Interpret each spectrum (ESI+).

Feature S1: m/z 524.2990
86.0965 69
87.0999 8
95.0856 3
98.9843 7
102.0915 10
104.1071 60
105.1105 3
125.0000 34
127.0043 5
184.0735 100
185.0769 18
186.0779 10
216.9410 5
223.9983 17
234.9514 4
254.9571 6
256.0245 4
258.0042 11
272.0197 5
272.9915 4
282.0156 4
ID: Tentatively the lipid PC 16:1;O (C24H46NO9P, [M+H]+).
Assigned peaks: 86.0965 C5H12N+; 98.9843 H4O4P+; 102.0915 C5H12NO+; 104.1071 C5H14NO+; 125.0000 C2H6O4P+; 184.0735 C5H15NO4P+

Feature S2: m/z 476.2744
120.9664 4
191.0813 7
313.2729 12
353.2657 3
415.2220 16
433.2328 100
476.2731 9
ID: Tentatively the lipid LPE 16:0 (C21H44NO7P, [M+Na]+).
Assigned peaks: 191.0813 C6H17NaO3P+; 313.2729 C19H37O3+; 415.2220 C19H37NaO6P+ (C2H7NO lost); 433.2328 C19H39NaO7P+ (C2H5N lost); 476.2731 precursor

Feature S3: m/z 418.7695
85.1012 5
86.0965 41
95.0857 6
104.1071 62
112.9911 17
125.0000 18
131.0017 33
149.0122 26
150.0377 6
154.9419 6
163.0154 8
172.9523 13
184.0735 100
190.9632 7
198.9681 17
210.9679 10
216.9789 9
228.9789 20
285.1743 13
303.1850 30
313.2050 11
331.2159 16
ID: Small ions: 104.1071 C5H14NO+, 95.0857 C7H11+, 86.0965 C5H12N+.

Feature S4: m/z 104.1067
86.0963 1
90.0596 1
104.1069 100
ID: Best ion formula, uncertain: C5H14NO+. Possibly formed in the source.
Assigned peaks: 86.0963 C5H12N+ (H2O lost); 104.1069 precursor

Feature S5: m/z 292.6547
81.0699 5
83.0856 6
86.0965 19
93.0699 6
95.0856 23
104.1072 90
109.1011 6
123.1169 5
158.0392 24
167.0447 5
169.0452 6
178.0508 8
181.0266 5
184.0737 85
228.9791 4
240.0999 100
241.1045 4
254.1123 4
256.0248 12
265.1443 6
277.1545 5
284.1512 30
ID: Small ions: 86.0965 C5H12N+, 83.0856 C6H11+, 81.0699 C6H9+.

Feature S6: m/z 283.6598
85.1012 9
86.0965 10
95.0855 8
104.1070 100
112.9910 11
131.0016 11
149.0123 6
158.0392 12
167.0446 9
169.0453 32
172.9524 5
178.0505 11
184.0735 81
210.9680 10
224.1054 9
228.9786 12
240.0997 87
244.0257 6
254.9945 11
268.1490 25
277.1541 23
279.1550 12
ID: Unassigned.

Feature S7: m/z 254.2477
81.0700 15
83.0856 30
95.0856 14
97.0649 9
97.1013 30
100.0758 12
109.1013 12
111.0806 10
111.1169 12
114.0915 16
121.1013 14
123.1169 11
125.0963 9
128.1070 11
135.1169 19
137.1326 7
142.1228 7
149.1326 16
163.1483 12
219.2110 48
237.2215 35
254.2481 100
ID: Likely formula C16H31NO ([M+H]+, ion C16H32NO+). Likely class: Fatty Acyls.
Assigned peaks: 81.0700 C6H9+; 83.0856 C6H11+; 95.0856 C7H11+; 97.0649 C6H9O+; 97.1013 C7H13+; 100.0758 C5H10NO+; 109.1013 C8H13+; 111.0806 C7H11O+; 111.1169 C8H15+; 114.0915 C6H12NO+; 121.1013 C9H13+; 123.1169 C9H15+; 125.0963 C8H13O+; 128.1070 C7H14NO+; 135.1169 C10H15+; 137.1326 C10H17+; 142.1228 C8H16NO+; 219.2110 C16H27+ (H2O + NH3 lost); 237.2215 C16H29O+ (NH3 lost); 254.2481 precursor

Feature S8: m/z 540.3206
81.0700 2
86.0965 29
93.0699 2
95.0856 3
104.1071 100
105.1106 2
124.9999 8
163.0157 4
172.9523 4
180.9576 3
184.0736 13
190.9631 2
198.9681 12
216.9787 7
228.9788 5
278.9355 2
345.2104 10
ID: Small ions: 104.1071 C5H14NO+, 86.0965 C5H12N+.

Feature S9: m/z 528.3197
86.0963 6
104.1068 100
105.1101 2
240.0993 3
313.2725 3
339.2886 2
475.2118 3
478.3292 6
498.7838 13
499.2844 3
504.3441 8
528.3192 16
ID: Small ions: 104.1068 C5H14NO+, 86.0963 C5H12N+. Formula candidates: C24H52NO7P2+, score 0.12.

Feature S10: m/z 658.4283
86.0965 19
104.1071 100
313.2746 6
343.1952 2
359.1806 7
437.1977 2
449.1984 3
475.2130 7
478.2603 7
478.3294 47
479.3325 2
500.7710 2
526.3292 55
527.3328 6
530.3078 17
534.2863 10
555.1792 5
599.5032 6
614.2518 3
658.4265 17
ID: Best ion formula, uncertain: C36H61NNaO8+.
Assigned peaks: 86.0965 C5H12N+; 104.1071 C5H14NO+; 313.2746 C19H37O3+; 478.3294 C29H45NNaO3+; 530.3078 C28H45NNaO7+; 658.4265 precursor

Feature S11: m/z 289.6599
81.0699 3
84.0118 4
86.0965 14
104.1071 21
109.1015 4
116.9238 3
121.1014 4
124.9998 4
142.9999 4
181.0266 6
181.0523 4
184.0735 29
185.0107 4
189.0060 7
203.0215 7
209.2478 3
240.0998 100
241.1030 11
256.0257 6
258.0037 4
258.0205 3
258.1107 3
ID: Small ions: 86.0965 C5H12N+.

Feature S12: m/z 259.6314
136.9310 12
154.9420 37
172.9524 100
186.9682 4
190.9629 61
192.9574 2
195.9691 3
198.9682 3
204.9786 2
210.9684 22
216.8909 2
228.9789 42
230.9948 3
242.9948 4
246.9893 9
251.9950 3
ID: Reads as inorganic or metal-containing ion.

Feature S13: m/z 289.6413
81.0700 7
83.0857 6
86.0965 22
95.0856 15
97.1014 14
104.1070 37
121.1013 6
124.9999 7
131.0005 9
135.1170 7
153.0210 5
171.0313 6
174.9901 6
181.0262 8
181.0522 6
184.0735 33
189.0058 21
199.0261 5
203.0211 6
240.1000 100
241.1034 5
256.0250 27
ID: Small ions: 86.0965 C5H12N+, 83.0857 C6H11+, 81.0700 C6H9+.

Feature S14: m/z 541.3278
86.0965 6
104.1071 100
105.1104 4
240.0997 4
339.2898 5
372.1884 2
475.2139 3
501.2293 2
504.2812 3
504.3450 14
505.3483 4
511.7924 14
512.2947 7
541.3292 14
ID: Small ions: 104.1071 C5H14NO+, 86.0965 C5H12N+. Formula candidates: C31H45N2O6+, score 0.09.

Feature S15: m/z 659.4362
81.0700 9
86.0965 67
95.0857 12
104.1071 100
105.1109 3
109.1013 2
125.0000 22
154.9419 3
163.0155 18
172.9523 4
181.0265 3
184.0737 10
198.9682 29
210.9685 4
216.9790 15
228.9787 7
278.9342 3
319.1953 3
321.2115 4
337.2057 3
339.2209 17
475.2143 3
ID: Small ions: 104.1071 C5H14NO+, 95.0857 C7H11+, 86.0965 C5H12N+, 81.0700 C6H9+.

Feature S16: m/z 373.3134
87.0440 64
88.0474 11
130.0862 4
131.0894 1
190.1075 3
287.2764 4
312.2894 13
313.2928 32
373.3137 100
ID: Composition C21H42NO4+; not identified further. What was isolated is the M+1 isotope of that ion.

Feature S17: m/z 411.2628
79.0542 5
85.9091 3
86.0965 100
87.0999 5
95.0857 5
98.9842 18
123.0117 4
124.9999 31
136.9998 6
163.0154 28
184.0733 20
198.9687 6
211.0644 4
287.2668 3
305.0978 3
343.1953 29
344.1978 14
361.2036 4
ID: Small ions: 95.0857 C7H11+, 86.0965 C5H12N+, 79.0542 C6H7+.

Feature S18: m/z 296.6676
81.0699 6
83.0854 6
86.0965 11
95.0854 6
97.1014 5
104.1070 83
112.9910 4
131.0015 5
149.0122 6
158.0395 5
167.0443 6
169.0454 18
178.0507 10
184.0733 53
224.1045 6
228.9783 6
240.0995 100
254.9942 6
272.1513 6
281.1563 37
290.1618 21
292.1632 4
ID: Small ions: 95.0854 C7H11+, 86.0965 C5H12N+, 83.0854 C6H11+, 81.0699 C6H9+.

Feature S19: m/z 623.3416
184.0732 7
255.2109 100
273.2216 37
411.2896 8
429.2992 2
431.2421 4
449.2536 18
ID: Likely formula C33H50O11 ([M+H]+, ion C33H51O11+).
Possible structures for C33H50O11 [M+H]+ (probability): CC1C2C(CC3C4CCC5CC(OC6OC(C(=O)O)C(O)C(O)C6O)CCC5(C)C4CCC32C)OC12CCC(C(=O)O)CO2 (in silico) 12%; something else 88%
Assigned peaks: 255.2109 C19H27+; 273.2216 C19H29O+; 411.2896 C27H39O3+; 449.2536 C25H37O7+

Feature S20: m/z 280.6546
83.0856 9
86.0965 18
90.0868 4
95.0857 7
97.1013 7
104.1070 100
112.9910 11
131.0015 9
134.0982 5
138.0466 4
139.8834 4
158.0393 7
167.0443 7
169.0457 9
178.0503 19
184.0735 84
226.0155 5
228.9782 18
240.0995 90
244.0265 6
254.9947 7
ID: Not annotated.

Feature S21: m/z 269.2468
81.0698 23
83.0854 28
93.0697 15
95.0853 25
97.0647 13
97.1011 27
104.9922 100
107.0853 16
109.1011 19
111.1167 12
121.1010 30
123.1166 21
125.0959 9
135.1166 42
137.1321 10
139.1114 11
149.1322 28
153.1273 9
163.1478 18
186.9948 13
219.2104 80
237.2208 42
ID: Composition C17H33O2+; not identified further.
Possible structures for C17H34O3 [M+H-H2O]+ (probability): methyl 7-hydroxyhexadecanoate, CCCCCCCCCC(O)CCCCCC(=O)OC 7%; methyl 10-hydroxyhexadecanoate, CCCCCCC(O)CCCCCCCCC(=O)OC 7%; methyl 8-hydroxyhexadecanoate, CCCCCCCCC(O)CCCCCCC(=O)OC 6%; methyl 6-hydroxyhexadecanoate, CCCCCCCCCCC(O)CCCCC(=O)OC 5%; methyl 9-hydroxyhexadecanoate, CCCCCCCC(O)CCCCCCCC(=O)OC 3%; something else 72%
Assigned peaks: 81.0698 C6H9+; 83.0854 C6H11+; 93.0697 C7H9+; 95.0853 C7H11+; 97.0647 C6H9O+; 97.1011 C7H13+; 107.0853 C8H11+; 109.1011 C8H13+; 111.1167 C8H15+; 121.1010 C9H13+; 123.1166 C9H15+; 125.0959 C8H13O+; 135.1166 C10H15+; 137.1321 C10H17+; 139.1114 C9H15O+; 153.1273 C10H17O+; 219.2104 C16H27+ (CH6O2 lost); 237.2208 C16H29O+ (CH4O lost)

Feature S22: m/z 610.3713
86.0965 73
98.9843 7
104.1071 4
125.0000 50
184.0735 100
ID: Tentatively the lipid PC 21:1;O2 (C29H56NO10P, [M+H]+).
Assigned peaks: 86.0965 C5H12N+; 98.9843 H4O4P+; 104.1071 C5H14NO+; 125.0000 C2H6O4P+; 184.0735 C5H15NO4P+
